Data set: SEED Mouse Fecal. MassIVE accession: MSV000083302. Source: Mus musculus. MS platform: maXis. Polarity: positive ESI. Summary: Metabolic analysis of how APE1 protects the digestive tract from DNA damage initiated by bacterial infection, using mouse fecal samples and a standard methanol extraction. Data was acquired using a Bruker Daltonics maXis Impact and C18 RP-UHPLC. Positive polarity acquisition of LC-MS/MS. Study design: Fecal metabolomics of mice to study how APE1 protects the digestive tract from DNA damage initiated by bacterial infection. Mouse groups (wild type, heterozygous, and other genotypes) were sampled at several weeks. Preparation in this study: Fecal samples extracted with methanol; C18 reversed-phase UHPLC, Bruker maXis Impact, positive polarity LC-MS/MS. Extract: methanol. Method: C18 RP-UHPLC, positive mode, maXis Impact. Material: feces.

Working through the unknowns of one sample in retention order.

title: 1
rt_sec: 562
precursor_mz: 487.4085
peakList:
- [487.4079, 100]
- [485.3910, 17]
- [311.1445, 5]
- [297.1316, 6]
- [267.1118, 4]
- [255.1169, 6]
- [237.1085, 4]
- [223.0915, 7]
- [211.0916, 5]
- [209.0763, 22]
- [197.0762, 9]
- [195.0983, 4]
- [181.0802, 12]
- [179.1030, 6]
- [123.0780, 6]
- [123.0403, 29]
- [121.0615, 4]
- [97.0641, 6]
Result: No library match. Formula: undetermined.

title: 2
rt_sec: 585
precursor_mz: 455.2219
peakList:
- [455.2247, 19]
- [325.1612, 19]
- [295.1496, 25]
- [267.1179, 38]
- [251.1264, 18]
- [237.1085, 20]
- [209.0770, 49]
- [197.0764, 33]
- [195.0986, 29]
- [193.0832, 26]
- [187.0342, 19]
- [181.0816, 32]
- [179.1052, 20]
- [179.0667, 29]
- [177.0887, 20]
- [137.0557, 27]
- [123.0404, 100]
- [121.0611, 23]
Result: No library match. Formula: undetermined.

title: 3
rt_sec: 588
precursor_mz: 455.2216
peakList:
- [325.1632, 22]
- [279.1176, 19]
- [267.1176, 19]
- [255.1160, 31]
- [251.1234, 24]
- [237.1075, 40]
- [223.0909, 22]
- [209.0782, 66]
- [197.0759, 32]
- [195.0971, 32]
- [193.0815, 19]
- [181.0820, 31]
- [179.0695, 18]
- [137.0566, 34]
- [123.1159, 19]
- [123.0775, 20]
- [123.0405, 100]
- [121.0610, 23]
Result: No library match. Formula: undetermined. Fragments with one fitting formula: 123.1159 C9H15+.

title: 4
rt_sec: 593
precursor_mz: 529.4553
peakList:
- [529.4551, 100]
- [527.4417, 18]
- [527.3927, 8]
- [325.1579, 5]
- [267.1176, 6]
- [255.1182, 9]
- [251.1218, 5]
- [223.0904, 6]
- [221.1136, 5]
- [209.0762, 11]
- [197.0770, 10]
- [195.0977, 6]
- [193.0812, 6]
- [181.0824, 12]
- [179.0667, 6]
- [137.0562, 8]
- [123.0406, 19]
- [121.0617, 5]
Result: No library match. Formula: undetermined.

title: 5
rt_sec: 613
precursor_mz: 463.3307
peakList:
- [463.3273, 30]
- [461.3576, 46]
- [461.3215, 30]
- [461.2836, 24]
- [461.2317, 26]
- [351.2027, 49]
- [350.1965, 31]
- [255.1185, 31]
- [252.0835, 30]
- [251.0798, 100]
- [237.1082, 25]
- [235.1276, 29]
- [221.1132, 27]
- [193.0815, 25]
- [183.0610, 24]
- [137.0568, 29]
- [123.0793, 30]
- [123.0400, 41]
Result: Tentative composition C30H43N2O2+. Some main peaks are unassigned, so the spectrum may be mixed.

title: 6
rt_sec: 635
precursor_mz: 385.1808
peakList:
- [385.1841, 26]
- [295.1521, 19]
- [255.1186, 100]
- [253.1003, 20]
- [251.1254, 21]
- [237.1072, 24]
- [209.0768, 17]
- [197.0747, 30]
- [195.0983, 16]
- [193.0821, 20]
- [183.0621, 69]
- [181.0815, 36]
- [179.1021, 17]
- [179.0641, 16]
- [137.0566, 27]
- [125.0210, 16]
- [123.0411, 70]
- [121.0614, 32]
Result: Tentative composition C17H30NaO8+. (p = 0.60).
Assigned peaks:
121.0614: C6H10NaO+
123.0411: C5H8NaO2+
125.0210: C4H6NaO3+
137.0566: C6H10NaO2+
183.0621: C7H12NaO4+
195.0983: C9H16NaO3+
251.1254: C12H20NaO4+
255.1186: C11H20NaO5+
385.1841: precursor

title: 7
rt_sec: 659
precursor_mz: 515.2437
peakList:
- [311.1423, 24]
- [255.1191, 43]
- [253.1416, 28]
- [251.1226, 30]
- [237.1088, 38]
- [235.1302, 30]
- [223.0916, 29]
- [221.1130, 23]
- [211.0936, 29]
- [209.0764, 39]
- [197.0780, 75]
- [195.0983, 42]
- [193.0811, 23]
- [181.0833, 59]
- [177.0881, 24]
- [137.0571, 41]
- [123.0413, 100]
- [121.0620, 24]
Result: Tentative composition C21H35N6O9+. The call may need more than this one scan. (p = 0.67).
Assigned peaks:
177.0881: C7H9N6+
181.0833: C6H9N6O+
193.0811: C6H13N2O5+
195.0983: C7H11N6O+
197.0780: C6H9N6O2+
209.0764: C6H13N2O6+
211.0936: C7H11N6O2+
221.1130: C8H17N2O5+
223.0916: C7H15N2O6+
235.1302: C10H15N6O+
251.1226: C9H19N2O6+

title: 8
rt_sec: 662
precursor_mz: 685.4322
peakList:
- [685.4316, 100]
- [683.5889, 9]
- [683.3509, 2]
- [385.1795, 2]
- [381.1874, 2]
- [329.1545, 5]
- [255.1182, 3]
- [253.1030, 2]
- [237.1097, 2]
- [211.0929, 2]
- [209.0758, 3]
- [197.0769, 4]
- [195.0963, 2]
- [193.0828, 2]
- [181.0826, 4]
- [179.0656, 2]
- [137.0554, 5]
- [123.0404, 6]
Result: Tentative composition C42H63NaO4P+. This ion alone may not settle the call.

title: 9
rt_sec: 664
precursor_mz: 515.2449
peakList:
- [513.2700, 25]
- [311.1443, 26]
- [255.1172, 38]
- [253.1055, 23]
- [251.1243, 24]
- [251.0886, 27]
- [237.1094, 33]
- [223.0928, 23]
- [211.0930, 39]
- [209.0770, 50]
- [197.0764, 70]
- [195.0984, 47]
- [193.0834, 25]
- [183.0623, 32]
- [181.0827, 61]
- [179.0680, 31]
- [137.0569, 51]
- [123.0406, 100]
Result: Tentative composition C21H35N6O9+. The call may need more than this one scan. (p = 0.67).
Assigned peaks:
179.0680: C6H7N6O+
181.0827: C6H9N6O+
193.0834: C7H9N6O+
195.0984: C7H11N6O+
197.0764: C5H13N2O6+
237.1094: C9H13N6O2+
251.0886: C9H11N6O3+

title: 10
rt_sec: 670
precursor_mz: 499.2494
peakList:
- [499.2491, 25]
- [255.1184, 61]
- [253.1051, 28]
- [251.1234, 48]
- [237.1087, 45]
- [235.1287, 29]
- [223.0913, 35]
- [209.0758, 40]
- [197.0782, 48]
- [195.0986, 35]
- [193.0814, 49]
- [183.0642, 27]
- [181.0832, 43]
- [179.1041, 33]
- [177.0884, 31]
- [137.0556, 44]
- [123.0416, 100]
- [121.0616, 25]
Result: Tentative composition C23H40NaO10+. This scan alone may not settle the call. (p = 0.72).
Assigned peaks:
121.0616: C6H10NaO+
123.0416: C5H8NaO2+
177.0884: C9H14NaO2+
179.1041: C9H16NaO2+
181.0832: C8H14NaO3+
183.0642: C9H11O4+
195.0986: C9H16NaO3+
197.0782: C8H14NaO4+
237.1087: C11H18NaO4+
253.1051: C11H18NaO5+
499.2491: precursor

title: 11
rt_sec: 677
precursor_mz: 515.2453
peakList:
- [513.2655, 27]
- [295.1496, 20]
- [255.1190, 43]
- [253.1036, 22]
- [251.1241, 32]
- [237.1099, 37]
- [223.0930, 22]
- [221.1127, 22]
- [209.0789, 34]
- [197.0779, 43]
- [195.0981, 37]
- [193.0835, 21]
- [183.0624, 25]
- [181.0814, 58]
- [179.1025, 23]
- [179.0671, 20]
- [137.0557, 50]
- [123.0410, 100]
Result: Tentative composition C21H35N6O9+. The call may need more than this one scan. (p = 0.75).
Assigned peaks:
137.0557: C3H9N2O4+
179.0671: C6H7N6O+
179.1025: C6H15N2O4+
181.0814: C5H13N2O5+
193.0835: C7H9N6O+
197.0779: C6H9N6O2+
221.1127: C8H17N2O5+
237.1099: C9H13N6O2+

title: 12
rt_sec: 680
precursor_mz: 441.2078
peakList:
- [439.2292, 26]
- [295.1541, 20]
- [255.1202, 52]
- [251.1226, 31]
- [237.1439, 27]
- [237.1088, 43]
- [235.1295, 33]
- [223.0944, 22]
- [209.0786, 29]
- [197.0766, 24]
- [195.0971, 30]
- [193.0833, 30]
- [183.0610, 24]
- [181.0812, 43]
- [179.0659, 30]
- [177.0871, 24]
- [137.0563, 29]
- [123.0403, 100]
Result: The ion is C20H34NaO9+. This scan alone may not settle the call.

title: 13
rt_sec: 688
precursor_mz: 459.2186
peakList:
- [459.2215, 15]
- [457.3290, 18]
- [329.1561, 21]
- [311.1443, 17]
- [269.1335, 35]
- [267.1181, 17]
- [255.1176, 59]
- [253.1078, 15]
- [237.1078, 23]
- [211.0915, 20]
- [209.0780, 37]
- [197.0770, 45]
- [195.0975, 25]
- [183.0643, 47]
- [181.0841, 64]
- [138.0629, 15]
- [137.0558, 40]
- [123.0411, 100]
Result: Tentative composition C20H36NaO10+. This ion alone may not settle the call.

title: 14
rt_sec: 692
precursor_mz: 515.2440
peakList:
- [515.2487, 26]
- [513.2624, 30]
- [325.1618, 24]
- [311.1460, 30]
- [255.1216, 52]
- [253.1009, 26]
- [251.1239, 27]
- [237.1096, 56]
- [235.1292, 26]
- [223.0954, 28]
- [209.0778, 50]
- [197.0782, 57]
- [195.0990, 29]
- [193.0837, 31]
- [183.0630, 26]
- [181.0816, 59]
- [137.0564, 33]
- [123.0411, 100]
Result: Tentative composition C21H35N6O9+. The call may need more than this one scan. (p = 0.65).
Assigned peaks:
181.0816: C5H13N2O5+
193.0837: C7H9N6O+
195.0990: C7H11N6O+
197.0782: C6H9N6O2+
209.0778: C7H9N6O2+
223.0954: C12H15O4+
237.1096: C9H13N6O2+
255.1216: C13H19O5+
311.1460: C12H19N6O4+
325.1618: C13H21N6O4+
515.2487: precursor

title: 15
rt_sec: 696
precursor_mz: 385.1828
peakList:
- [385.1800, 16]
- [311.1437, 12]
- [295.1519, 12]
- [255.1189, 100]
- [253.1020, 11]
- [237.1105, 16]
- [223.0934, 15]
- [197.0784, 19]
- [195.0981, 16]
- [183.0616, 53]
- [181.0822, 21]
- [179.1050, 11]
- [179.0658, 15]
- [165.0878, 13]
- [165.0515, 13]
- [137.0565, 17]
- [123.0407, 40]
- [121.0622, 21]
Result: Tentative composition C17H30NaO8+. (p = 0.60).
Assigned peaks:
121.0622: C6H10NaO+
123.0407: C5H8NaO2+
137.0565: C6H10NaO2+
165.0515: C7H10NaO3+
165.0878: C8H14NaO2+
183.0616: C7H12NaO4+
195.0981: C9H16NaO3+
197.0784: C8H14NaO4+
223.0934: C10H16NaO4+
237.1105: C11H18NaO4+
255.1189: C11H20NaO5+
295.1519: C14H24NaO5+ loss of C3H6O3
385.1800: precursor

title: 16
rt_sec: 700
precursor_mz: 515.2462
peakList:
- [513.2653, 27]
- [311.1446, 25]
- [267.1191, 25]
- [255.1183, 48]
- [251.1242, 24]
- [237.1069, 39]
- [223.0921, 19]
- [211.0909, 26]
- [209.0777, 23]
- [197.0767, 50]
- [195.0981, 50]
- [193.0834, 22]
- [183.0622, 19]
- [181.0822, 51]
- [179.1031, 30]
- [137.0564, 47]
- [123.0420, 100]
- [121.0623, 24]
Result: Tentative composition C21H35N6O9+. The call may need more than this one scan. (p = 0.79).
Assigned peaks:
121.0623: C6H7N3+•
193.0834: C7H9N6O+
197.0767: C5H13N2O6+
209.0777: C7H9N6O2+
223.0921: C7H15N2O6+
237.1069: C8H17N2O6+

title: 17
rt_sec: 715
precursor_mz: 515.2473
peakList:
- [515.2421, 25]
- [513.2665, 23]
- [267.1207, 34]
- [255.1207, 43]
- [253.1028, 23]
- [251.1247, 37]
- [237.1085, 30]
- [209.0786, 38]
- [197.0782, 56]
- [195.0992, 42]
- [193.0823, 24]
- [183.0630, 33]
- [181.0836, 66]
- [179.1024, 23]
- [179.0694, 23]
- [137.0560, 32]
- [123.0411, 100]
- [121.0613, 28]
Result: Tentative composition C21H35N6O9+. The call may need more than this one scan. (p = 0.66).
Assigned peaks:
121.0613: C3H9N2O3+
179.0694: C10H11O3+
179.1024: C6H15N2O4+
181.0836: C6H9N6O+
195.0992: C7H11N6O+
197.0782: C6H9N6O2+
209.0786: C7H9N6O2+
251.1247: C10H15N6O2+
515.2421: precursor

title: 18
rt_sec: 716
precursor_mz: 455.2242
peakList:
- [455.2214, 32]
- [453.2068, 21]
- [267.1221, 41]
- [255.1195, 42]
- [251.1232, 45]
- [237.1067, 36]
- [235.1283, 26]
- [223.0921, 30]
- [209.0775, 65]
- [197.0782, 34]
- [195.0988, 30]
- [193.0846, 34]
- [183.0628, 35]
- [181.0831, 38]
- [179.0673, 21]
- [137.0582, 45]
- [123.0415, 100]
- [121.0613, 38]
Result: Ion C21H36NaO9+, likely [M+Na]+ of C21H36O9; structure open. This scan alone may not settle the call. (p = 0.78).
Assigned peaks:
121.0613: C6H10NaO+
123.0415: C5H8NaO2+
179.0673: C8H12NaO3+
181.0831: C8H14NaO3+
183.0628: C7H12NaO4+
193.0846: C11H13O3+
195.0988: C9H16NaO3+
197.0782: C8H14NaO4+
209.0775: C9H14NaO4+
255.1195: C11H20NaO5+
267.1221: C14H19O5+
455.2214: precursor

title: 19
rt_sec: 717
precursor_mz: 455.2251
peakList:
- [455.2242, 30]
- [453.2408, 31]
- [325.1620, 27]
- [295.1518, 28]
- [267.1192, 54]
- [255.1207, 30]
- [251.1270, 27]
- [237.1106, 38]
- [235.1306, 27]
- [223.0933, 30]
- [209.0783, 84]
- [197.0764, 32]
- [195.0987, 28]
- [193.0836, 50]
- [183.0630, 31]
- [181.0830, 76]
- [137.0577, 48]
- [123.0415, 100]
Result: Ion C21H36NaO9+, likely [M+Na]+ of C21H36O9; structure open. (p = 0.83).
Assigned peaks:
123.0415: C5H8NaO2+
137.0577: C6H10NaO2+
181.0830: C8H14NaO3+
183.0630: C7H12NaO4+
193.0836: C9H14NaO3+
195.0987: C9H16NaO3+
209.0783: C9H14NaO4+
223.0933: C10H16NaO4+
235.1306: C12H20NaO3+
237.1106: C13H17O4+
251.1270: C14H19O4+
255.1207: C11H20NaO5+
267.1192: C12H20NaO5+
295.1518: C14H24NaO5+
325.1620: C15H26NaO6+
455.2242: precursor

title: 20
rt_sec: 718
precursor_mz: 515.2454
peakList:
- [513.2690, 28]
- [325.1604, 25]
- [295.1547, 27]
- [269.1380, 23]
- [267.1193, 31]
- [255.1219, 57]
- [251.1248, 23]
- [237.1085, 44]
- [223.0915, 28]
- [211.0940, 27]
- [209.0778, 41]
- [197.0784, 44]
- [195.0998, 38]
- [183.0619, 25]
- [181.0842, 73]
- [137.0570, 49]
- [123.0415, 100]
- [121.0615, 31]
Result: Tentative composition C21H35N6O9+. The call may need more than this one scan. (p = 0.79).
Assigned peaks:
121.0615: C3H9N2O3+
181.0842: C8H11N3O2+•
195.0998: C9H13N3O2+•
197.0784: C6H9N6O2+
209.0778: C7H9N6O2+
211.0940: C7H11N6O2+
223.0915: C7H15N2O6+
251.1248: C10H15N6O2+
255.1219: C13H19O5+
295.1547: C16H23O5+

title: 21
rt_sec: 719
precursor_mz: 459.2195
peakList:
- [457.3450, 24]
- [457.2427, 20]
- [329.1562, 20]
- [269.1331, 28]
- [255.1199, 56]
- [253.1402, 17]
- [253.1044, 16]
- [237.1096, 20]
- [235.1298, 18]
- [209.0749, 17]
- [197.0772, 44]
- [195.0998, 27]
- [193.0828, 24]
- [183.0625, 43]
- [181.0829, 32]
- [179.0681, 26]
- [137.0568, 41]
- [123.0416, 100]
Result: Tentative composition C20H36NaO10+. This ion alone may not settle the call. (p = 0.77).
Assigned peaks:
123.0416: C5H8NaO2+
137.0568: C6H10NaO2+
179.0681: C8H12NaO3+
181.0829: C8H14NaO3+
183.0625: C7H12NaO4+
193.0828: C9H14NaO3+
195.0998: C9H16NaO3+
197.0772: C8H14NaO4+
235.1298: C12H20NaO3+
237.1096: C11H18NaO4+
253.1044: C11H18NaO5+
253.1402: C12H22NaO4+
255.1199: C11H20NaO5+
329.1562: C14H26NaO7+

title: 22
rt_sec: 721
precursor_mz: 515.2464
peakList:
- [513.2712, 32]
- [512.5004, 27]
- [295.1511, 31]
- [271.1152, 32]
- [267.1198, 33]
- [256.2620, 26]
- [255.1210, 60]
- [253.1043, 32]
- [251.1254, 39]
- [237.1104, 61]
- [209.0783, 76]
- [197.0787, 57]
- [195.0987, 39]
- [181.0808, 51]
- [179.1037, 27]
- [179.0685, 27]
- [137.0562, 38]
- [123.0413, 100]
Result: Tentative composition C21H35N6O9+. The call may need more than this one scan. (p = 0.74).
Assigned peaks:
179.0685: C8H9N3O2+•
179.1037: C7H11N6+
181.0808: C5H13N2O5+
195.0987: C7H11N6O+
197.0787: C6H9N6O2+
209.0783: C7H9N6O2+
237.1104: C11H15N3O3+•
251.1254: C10H15N6O2+
253.1043: C9H13N6O3+
267.1198: C10H15N6O3+
271.1152: C9H15N6O4+
295.1511: C12H19N6O3+

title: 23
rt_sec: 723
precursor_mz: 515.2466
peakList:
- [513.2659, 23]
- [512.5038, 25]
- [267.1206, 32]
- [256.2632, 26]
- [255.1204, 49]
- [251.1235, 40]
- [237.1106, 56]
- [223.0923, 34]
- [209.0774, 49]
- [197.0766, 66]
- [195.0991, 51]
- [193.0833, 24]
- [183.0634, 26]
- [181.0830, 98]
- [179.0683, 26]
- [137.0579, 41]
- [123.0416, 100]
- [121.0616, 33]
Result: Tentative composition C21H35N6O9+. The call may need more than this one scan. (p = 0.66).
Assigned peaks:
137.0579: C6H7N3O+•
179.0683: C8H9N3O2+•
181.0830: C6H9N6O+
183.0634: C7H9N3O3+•
193.0833: C7H9N6O+
195.0991: C7H11N6O+
197.0766: C5H13N2O6+
255.1204: C9H15N6O3+

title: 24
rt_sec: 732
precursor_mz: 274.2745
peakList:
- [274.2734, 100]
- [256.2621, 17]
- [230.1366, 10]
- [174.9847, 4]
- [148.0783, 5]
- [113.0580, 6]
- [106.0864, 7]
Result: Tentative composition C16H36NO2+. (p = 0.84).
Assigned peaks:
106.0864: C4H12NO2+
256.2621: C16H34NO+ loss of H2O
274.2734: precursor
Structure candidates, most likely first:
Lauryldiethanolamine, CCCCCCCCCCCCN(CCO)CCO as [M+H]+: 0.09
Palmitic acid, CCCCCCCCCCCCCCCC(=O)O as [M+NH4]+: 0.08
something else: 0.83

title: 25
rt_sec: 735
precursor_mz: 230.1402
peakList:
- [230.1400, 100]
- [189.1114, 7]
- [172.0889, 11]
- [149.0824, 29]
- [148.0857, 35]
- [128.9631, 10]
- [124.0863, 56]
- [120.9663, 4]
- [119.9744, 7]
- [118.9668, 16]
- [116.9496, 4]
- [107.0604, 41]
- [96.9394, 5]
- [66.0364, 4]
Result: Tentative composition C12H16N5+. This scan alone may not settle the call. (p = 0.81).
Assigned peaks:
107.0604: C6H7N2+
124.0863: C6H10N3+
148.0857: C8H10N3+ loss of C4H6N2
149.0824: C7H9N4+ loss of C5H7N
230.1400: precursor
